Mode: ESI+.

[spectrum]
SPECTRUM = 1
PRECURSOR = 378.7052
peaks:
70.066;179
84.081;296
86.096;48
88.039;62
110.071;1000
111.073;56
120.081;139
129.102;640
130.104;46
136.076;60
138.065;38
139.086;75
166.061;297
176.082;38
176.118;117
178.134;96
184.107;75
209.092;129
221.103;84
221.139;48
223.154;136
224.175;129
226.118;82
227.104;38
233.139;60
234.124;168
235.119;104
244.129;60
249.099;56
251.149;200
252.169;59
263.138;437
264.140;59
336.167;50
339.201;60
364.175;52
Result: By mass alone: 88.039 C3H6NO2+, 84.081 C5H10N+, 70.066 C4H8N+. Possible markers: 84.081 (lysine or pipecolate immonium), 70.066 (proline immonium). Observed at 192 s.

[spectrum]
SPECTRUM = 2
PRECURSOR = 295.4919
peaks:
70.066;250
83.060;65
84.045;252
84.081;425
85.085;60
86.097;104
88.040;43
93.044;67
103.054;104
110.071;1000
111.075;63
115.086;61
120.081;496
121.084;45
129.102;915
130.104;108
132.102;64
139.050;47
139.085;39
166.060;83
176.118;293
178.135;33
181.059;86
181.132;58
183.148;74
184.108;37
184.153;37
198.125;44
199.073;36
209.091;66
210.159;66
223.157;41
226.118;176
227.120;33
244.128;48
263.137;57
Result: By mass alone: 86.097 C5H12N+, 84.081 C5H10N+, 84.045 C4H6NO+, 70.066 C4H8N+. Possible markers: 84.081 (lysine or pipecolate immonium), 84.045 (glutamate or glutamine fragment), 70.066 (proline immonium). Observed at 192 s.

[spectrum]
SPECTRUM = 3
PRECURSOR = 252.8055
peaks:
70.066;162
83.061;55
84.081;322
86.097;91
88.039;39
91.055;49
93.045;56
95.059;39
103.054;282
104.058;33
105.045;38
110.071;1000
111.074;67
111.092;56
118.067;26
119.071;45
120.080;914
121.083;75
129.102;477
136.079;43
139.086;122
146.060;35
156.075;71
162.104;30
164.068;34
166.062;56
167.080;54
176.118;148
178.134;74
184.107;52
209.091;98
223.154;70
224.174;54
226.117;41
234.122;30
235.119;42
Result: No annotation. Observed at 193 s.

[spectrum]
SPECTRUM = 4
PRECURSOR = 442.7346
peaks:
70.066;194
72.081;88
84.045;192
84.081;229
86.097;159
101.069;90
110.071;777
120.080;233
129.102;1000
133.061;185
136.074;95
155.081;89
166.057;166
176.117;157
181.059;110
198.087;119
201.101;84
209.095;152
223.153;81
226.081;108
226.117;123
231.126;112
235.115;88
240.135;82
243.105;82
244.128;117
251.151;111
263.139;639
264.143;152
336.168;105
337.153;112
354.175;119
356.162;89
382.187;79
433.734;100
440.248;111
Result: By mass alone: 101.069 C4H9N2O+, 86.097 C5H12N+, 84.081 C5H10N+, 72.081 C4H10N+, 70.066 C4H8N+. Possible markers: 86.097 (leucine or isoleucine immonium), 84.081 (lysine or pipecolate immonium), 70.066 (proline immonium). Observed at 193 s.

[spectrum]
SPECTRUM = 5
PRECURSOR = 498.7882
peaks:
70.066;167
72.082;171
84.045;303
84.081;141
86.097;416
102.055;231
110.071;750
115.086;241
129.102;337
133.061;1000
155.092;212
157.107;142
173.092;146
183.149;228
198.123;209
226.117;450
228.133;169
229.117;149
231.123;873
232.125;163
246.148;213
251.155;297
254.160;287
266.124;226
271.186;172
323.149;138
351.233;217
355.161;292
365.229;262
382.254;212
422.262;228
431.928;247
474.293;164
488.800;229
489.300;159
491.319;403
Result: By mass alone: 115.086 C5H11N2O+, 102.055 C4H8NO2+, 86.097 C5H12N+, 84.081 C5H10N+, 84.045 C4H6NO+, 72.082 C4H10N+, 70.066 C4H8N+. Possible markers: 86.097 (leucine or isoleucine immonium), 84.045 (glutamate or glutamine fragment), 70.066 (proline immonium). Observed at 194 s.

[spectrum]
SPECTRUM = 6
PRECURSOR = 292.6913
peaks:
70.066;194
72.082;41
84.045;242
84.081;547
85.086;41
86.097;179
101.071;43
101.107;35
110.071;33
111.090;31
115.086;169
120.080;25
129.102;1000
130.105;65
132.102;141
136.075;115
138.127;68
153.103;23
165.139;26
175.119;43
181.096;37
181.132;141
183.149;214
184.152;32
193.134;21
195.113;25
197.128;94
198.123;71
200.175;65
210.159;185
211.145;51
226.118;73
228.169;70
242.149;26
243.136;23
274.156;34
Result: By mass alone: 86.097 C5H12N+, 84.081 C5H10N+, 70.066 C4H8N+. Possible markers: 86.097 (leucine or isoleucine immonium), 84.081 (lysine or pipecolate immonium), 70.066 (proline immonium). Observed at 194 s.

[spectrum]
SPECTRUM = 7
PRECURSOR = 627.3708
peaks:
70.066;71 C4H8N+
86.096;83 C5H12N+
129.102;70 C6H13N2O+
136.075;51 C8H10NO+
169.133;308 C9H17N2O+
171.113;50 C8H15N2O2+
183.148;250 C10H19N2O+
197.128;666 C10H17N2O2+
198.131;58
199.106;121
211.144;383 C11H19N2O2+
215.140;81 C10H19N2O3+
217.117;1000
218.122;108
228.169;61 C11H22N3O2+
268.164;77
292.202;121
294.181;216 C15H24N3O3+
300.155;84 C13H22N3O5+
310.212;253 C16H28N3O3+
312.191;768 C15H26N3O4+
313.196;141
318.165;618
319.167;97
367.233;94
383.266;143
393.249;191
394.251;64
411.259;955
412.262;231
510.289;53 C24H40N5O7+ (loss of C5H11NO2)
528.301;241 C24H42N5O8+ (loss of C5H9NO)
529.307;75
609.353;66 C29H49N6O8+ (loss of H2O)
624.034;186
627.370;918 precursor
Result: [M+H]+ of C29H50N6O9; a weak lead is CCC(C)C(NC(=O)C1CCCN1C(=O)C(N)C(C)C)C(=O)NC(C(=O)N1CCCC1C(=O)NC(C(=O)O)C(C)O)C(C)O or something close to it. Likely class: Polypeptides. Observed at 194 s.
Possible structures for C29H50N6O9 [M+H]+ (probability): CCC(C)C(NC(=O)C1CCCN1C(=O)C(N)C(C)C)C(=O)NC(C(=O)N1CCCC1C(=O)NC(C(=O)O)C(C)O)C(C)O 0.38; CC(C)CC(NC(=O)C1CCCN1C(=O)C(N)C(C)C)C(=O)NC(C(=O)N1CCCC1C(=O)NC(C(=O)O)C(C)O)C(C)O (in silico) 0.04; not listed 0.58

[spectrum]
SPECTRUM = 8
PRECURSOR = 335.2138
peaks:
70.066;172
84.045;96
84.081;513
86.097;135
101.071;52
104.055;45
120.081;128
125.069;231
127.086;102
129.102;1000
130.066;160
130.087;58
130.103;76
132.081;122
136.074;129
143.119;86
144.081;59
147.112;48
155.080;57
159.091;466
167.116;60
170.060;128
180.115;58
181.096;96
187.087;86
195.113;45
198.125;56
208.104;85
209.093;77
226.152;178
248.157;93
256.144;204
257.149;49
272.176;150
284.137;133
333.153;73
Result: By mass alone: 101.071 C4H9N2O+, 86.097 C5H12N+, 84.081 C5H10N+, 70.066 C4H8N+. Possible markers: 84.081 (lysine or pipecolate immonium), 70.066 (proline immonium). Observed at 195 s.

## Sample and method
Source given for the study: food metagenome
MS platform: maXis
Run details: material: Burrito_with_beans_meatless; setting: solid material, frozen; method: C18 reverse phase UHPLC, ESI positive, Bruker maXis impact HD; food category: food_source_complex; extract: ethanol-water (19:1)
Study: GFOP - Food - Beverage - Data set 1
Accession: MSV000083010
